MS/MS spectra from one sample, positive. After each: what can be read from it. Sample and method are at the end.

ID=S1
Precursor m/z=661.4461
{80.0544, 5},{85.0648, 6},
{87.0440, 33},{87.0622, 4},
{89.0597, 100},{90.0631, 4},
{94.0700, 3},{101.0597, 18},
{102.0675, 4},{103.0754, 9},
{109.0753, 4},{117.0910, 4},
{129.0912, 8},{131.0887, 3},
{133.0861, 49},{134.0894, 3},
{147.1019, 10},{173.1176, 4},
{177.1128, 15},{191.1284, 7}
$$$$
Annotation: By mass alone: 147.1019 C7H15O3+, 129.0912 C7H13O2+, 103.0754 C5H11O2+, 101.0597 C5H9O2+, 89.0597 C4H9O2+, 87.0440 C4H7O2+, 85.0648 C5H9O+. Possible markers: 89.0597 (polyethylene glycol unit). Retention time: 558 s.

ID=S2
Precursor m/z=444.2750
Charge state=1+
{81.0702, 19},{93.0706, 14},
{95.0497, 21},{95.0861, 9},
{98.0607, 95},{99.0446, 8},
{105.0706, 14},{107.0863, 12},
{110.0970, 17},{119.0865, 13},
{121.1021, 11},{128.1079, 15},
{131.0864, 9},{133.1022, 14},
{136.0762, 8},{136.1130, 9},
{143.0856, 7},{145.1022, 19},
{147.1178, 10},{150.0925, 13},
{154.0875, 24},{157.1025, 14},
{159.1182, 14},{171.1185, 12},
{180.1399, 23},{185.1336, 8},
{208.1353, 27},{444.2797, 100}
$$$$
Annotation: By mass alone: 143.0856 C11H11+, 136.0762 C8H10NO+, 110.0970 C7H12N+, 99.0446 C5H7O2+, 95.0861 C7H11+, 95.0497 C6H7O+, 81.0702 C6H9+. Retention time: 558 s.

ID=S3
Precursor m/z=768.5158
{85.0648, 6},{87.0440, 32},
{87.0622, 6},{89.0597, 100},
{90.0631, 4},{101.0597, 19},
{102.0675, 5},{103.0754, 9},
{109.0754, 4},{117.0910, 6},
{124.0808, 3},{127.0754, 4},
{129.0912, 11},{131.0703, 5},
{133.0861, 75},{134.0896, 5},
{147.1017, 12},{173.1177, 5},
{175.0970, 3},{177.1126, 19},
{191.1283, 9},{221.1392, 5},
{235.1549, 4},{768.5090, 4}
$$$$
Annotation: By mass alone: 173.1177 C9H17O3+, 147.1017 C7H15O3+, 131.0703 C6H11O3+, 129.0912 C7H13O2+, 117.0910 C6H13O2+, 103.0754 C5H11O2+, 101.0597 C5H9O2+, 89.0597 C4H9O2+, 87.0440 C4H7O2+, 85.0648 C5H9O+. Possible markers: 89.0597 (polyethylene glycol unit). Retention time: 559 s.

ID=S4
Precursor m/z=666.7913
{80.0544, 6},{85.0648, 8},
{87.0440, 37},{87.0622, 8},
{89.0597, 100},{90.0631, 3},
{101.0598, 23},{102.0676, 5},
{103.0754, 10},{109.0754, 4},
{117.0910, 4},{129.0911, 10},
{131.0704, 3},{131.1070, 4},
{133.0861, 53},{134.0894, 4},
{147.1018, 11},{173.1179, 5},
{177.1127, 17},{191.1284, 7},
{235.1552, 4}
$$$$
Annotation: By mass alone: 147.1018 C7H15O3+, 129.0911 C7H13O2+, 103.0754 C5H11O2+, 101.0598 C5H9O2+, 89.0597 C4H9O2+, 87.0440 C4H7O2+, 85.0648 C5H9O+. Possible markers: 89.0597 (polyethylene glycol unit). Retention time: 560 s.

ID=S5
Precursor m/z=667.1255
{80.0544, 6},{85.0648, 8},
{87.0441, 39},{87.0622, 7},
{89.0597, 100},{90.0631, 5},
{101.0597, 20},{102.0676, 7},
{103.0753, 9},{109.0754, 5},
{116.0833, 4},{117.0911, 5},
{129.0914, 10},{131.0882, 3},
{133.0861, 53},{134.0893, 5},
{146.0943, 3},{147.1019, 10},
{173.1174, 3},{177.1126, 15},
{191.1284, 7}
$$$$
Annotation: By mass alone: 147.1019 C7H15O3+, 129.0914 C7H13O2+, 117.0911 C6H13O2+, 103.0753 C5H11O2+, 101.0597 C5H9O2+, 89.0597 C4H9O2+, 87.0441 C4H7O2+, 85.0648 C5H9O+. Possible markers: 89.0597 (polyethylene glycol unit). Tentative formulas, best first: C39H23O11+ (83% of fragment height). Retention time: 560 s.

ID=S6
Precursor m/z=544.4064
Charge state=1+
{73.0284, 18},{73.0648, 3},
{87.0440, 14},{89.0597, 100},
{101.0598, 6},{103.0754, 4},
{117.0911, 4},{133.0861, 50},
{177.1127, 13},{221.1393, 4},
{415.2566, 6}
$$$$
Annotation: Tentatively CCCCCCCCOCCOCCOCCOCCOCCOCCOCCOCCOCCO (C26H54O10, [M+NH4]+). Likely class: Organooxygen compounds. This scan alone may not settle the call. Retention time: 561 s.
Peak formulas, by exact mass: 177.1127 C8H17O4+; 101.0598 C5H9O2+; 89.0597 C4H9O2+; 87.0440 C4H7O2+; 73.0284 C3H5O2+
Structure candidates for C26H54O10 [M+NH4]+, most likely first: 56% CCCCCCCCOCCOCCOCCOCCOCCOCCOCCOCCOCCO; 3% CCCCC(CC)COCCOCCOCCOCCOCCOCCOCCOCCOCCO; 41% none of these

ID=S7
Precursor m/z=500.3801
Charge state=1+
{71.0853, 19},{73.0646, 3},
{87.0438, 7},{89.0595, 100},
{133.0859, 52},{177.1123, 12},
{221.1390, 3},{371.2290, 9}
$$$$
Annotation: Tentatively CCCCCCCCOCCOCCOCCOCCOCCOCCOCCOCCO (C24H50O9, [M+NH4]+). Likely class: Organooxygen compounds. Retention time: 561 s.
Peak formulas, by exact mass: 371.2290 C16H35O9+; 177.1123 C8H17O4+; 89.0595 C4H9O2+; 87.0438 C4H7O2+; 71.0853 C5H11+
Structure candidates for C24H50O9 [M+NH4]+, most likely first: 65% CCCCCCCCOCCOCCOCCOCCOCCOCCOCCOCCO; 35% none of these

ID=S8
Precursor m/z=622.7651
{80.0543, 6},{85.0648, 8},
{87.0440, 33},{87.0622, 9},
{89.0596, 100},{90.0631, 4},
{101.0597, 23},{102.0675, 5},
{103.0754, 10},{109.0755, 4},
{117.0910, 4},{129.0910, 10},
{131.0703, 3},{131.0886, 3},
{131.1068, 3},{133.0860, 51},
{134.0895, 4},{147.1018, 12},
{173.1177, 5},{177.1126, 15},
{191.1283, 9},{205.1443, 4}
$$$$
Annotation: By mass alone: 147.1018 C7H15O3+, 129.0910 C7H13O2+, 103.0754 C5H11O2+, 101.0597 C5H9O2+, 89.0596 C4H9O2+, 87.0440 C4H7O2+, 85.0648 C5H9O+. Possible markers: 89.0596 (polyethylene glycol unit). Retention time: 561 s.

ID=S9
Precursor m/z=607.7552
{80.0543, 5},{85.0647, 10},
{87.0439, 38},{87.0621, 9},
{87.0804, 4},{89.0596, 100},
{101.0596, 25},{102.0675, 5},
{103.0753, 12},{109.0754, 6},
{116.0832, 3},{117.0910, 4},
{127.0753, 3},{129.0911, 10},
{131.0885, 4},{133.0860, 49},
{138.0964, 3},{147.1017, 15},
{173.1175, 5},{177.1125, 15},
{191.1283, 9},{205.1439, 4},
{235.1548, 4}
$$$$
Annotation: By mass alone: 147.1017 C7H15O3+, 129.0911 C7H13O2+, 103.0753 C5H11O2+, 101.0596 C5H9O2+, 89.0596 C4H9O2+, 87.0439 C4H7O2+, 85.0647 C5H9O+. Possible markers: 89.0596 (polyethylene glycol unit). Retention time: 562 s.

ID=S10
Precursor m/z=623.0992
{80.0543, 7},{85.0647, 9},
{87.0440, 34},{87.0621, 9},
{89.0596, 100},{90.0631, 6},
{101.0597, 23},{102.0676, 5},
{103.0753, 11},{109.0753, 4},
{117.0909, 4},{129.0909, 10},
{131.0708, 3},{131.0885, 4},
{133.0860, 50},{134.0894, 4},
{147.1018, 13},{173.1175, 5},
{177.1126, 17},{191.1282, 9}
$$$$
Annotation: By mass alone: 147.1018 C7H15O3+, 129.0909 C7H13O2+, 103.0753 C5H11O2+, 101.0597 C5H9O2+, 89.0596 C4H9O2+, 87.0440 C4H7O2+, 85.0647 C5H9O+. Possible markers: 89.0596 (polyethylene glycol unit). Retention time: 562 s.

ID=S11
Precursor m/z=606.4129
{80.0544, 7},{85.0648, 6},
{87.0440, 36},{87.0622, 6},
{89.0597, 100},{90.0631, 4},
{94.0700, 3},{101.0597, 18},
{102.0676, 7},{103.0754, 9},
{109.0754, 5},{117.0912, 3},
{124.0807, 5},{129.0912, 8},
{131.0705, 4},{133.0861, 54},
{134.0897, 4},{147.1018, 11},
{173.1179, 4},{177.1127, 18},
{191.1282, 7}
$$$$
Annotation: By mass alone: 147.1018 C7H15O3+, 129.0912 C7H13O2+, 103.0754 C5H11O2+, 101.0597 C5H9O2+, 89.0597 C4H9O2+, 87.0440 C4H7O2+, 85.0648 C5H9O+. Possible markers: 89.0597 (polyethylene glycol unit). Tentative formulas, best first: C31H61NO8P+ (77% of fragment height). Retention time: 565 s.

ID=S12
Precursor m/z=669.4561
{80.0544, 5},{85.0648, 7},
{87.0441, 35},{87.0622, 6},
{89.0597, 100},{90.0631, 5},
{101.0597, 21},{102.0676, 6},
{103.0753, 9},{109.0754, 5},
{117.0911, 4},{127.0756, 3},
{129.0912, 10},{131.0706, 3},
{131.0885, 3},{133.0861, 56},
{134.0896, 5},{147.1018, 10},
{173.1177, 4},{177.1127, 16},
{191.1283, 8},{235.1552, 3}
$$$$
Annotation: By mass alone: 147.1018 C7H15O3+, 129.0912 C7H13O2+, 103.0753 C5H11O2+, 101.0597 C5H9O2+, 89.0597 C4H9O2+, 87.0441 C4H7O2+, 85.0648 C5H9O+. Possible markers: 89.0597 (polyethylene glycol unit). Tentative formulas, best first: C35H66NaO10+ (81% of fragment height). Retention time: 566 s.

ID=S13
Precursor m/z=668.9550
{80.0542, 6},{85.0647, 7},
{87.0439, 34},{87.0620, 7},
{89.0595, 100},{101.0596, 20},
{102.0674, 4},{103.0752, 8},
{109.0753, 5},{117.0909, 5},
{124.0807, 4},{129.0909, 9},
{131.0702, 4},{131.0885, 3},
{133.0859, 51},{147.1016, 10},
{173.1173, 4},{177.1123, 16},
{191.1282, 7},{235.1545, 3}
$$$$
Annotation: By mass alone: 147.1016 C7H15O3+, 129.0909 C7H13O2+, 103.0752 C5H11O2+, 101.0596 C5H9O2+, 89.0595 C4H9O2+, 87.0439 C4H7O2+, 85.0647 C5H9O+. Possible markers: 89.0595 (polyethylene glycol unit). Retention time: 566 s.

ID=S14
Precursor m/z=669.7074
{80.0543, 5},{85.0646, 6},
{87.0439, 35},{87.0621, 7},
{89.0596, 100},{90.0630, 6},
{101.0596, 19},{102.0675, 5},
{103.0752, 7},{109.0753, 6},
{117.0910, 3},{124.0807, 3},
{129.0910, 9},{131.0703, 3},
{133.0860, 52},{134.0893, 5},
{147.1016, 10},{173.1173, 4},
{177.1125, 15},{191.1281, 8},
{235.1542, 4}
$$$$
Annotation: By mass alone: 147.1016 C7H15O3+, 129.0910 C7H13O2+, 103.0752 C5H11O2+, 101.0596 C5H9O2+, 89.0596 C4H9O2+, 87.0439 C4H7O2+, 85.0646 C5H9O+. Possible markers: 89.0596 (polyethylene glycol unit). Retention time: 566 s.

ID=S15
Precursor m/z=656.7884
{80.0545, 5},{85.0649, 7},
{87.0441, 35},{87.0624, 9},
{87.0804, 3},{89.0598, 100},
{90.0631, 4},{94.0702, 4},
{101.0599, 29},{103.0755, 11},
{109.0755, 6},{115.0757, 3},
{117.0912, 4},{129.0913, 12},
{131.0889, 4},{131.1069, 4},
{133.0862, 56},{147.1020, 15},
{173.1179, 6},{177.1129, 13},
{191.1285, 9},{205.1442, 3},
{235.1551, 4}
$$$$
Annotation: By mass alone: 173.1179 C9H17O3+, 147.1020 C7H15O3+, 129.0913 C7H13O2+, 109.0755 C6H9N2+, 103.0755 C5H11O2+, 101.0599 C5H9O2+, 89.0598 C4H9O2+, 87.0441 C4H7O2+, 85.0649 C5H9O+. Possible markers: 89.0598 (polyethylene glycol unit). Retention time: 567 s.

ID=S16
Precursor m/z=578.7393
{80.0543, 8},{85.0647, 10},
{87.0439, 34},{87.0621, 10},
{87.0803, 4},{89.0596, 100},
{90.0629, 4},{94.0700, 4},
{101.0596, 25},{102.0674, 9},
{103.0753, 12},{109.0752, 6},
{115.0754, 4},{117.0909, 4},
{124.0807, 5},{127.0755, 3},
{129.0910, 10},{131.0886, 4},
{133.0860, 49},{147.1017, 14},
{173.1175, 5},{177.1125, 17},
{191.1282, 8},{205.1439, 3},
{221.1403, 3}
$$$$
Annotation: By mass alone: 147.1017 C7H15O3+, 129.0910 C7H13O2+, 103.0753 C5H11O2+, 101.0596 C5H9O2+, 89.0596 C4H9O2+, 87.0439 C4H7O2+, 85.0647 C5H9O+. Possible markers: 89.0596 (polyethylene glycol unit). Retention time: 568 s.

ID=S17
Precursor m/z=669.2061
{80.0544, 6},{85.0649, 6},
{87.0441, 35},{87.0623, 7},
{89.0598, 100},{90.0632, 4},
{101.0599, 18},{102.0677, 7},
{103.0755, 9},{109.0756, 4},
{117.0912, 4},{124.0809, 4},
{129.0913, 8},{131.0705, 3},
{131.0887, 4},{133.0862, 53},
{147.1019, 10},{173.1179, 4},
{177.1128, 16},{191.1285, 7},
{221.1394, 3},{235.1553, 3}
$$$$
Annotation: By mass alone: 147.1019 C7H15O3+, 129.0913 C7H13O2+, 103.0755 C5H11O2+, 101.0599 C5H9O2+, 89.0598 C4H9O2+, 87.0441 C4H7O2+, 85.0649 C5H9O+. Possible markers: 89.0598 (polyethylene glycol unit). Retention time: 569 s.

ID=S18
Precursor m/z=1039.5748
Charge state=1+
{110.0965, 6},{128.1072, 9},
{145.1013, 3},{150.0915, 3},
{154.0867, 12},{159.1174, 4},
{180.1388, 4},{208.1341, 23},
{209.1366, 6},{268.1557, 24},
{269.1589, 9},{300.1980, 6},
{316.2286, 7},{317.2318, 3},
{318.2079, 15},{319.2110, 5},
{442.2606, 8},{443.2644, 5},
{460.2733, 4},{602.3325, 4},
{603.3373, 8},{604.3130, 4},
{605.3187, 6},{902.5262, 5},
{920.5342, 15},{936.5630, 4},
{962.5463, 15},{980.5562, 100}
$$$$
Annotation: By mass alone: 154.0867 C8H12NO2+, 128.1072 C7H14NO+, 110.0965 C7H12N+. Retention time: 571 s.

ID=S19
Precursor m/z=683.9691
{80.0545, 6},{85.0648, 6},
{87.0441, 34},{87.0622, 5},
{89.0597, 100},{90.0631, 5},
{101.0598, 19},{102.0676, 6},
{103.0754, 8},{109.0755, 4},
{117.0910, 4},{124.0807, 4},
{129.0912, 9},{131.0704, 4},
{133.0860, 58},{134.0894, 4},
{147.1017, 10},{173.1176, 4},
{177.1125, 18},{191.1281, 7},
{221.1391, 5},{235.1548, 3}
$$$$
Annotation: By mass alone: 147.1017 C7H15O3+, 129.0912 C7H13O2+, 103.0754 C5H11O2+, 101.0598 C5H9O2+, 89.0597 C4H9O2+, 87.0441 C4H7O2+, 85.0648 C5H9O+. Possible markers: 89.0597 (polyethylene glycol unit). Retention time: 571 s.

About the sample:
Source: Burkholderia
MS platform: Orbitrap ID-X
Preparation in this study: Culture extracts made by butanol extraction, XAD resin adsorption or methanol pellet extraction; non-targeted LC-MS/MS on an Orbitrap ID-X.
Method: Orbitrap ID-X LC-MS/MS
Extract: XAD resin
Dataset: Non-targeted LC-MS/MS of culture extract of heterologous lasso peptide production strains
